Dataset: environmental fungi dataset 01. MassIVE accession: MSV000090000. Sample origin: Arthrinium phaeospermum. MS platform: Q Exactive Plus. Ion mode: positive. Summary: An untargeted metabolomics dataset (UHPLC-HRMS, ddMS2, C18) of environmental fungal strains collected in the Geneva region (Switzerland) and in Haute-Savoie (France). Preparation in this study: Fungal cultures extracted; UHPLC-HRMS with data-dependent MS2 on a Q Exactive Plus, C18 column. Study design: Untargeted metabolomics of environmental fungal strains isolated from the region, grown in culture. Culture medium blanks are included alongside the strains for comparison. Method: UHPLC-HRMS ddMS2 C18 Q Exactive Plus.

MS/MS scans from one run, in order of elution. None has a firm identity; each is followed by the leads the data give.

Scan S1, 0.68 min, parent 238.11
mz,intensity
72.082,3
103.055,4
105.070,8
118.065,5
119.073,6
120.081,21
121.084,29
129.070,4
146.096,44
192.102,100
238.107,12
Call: No confident formula. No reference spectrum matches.

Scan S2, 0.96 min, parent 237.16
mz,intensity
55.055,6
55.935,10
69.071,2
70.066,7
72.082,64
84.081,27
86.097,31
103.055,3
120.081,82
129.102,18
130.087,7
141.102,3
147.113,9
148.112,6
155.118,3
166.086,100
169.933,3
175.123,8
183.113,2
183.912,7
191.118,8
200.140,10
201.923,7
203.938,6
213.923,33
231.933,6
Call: No confident formula. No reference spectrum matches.

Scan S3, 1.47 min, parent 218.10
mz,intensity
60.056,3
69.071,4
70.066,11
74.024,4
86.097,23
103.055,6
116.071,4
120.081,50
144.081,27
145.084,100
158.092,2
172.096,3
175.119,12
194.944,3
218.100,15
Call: No confident formula. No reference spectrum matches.

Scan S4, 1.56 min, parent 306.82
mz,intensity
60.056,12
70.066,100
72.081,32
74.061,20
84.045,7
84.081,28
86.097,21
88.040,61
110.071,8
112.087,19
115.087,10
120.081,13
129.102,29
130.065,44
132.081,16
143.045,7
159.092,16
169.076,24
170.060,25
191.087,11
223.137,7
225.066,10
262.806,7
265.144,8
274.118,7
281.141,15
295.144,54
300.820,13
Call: No confident formula. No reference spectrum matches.

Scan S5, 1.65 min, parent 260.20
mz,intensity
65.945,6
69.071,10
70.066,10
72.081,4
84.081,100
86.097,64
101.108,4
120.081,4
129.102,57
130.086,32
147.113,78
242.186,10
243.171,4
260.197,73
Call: No confident formula. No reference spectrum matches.

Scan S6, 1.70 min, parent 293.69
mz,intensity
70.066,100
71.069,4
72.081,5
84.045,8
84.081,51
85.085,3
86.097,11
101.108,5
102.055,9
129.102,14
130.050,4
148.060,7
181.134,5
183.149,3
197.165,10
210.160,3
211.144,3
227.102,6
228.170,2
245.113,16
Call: No confident formula. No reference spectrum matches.

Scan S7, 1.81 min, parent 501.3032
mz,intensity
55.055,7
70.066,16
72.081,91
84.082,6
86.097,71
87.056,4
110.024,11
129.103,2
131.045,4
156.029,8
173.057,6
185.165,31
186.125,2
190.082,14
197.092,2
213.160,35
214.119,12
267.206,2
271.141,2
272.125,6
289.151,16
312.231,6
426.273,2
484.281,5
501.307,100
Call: No confident formula. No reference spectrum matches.

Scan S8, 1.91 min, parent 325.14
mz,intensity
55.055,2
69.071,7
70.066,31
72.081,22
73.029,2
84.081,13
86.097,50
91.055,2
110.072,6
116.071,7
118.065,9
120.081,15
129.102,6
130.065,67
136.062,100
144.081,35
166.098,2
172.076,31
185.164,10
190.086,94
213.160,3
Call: No confident formula. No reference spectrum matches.
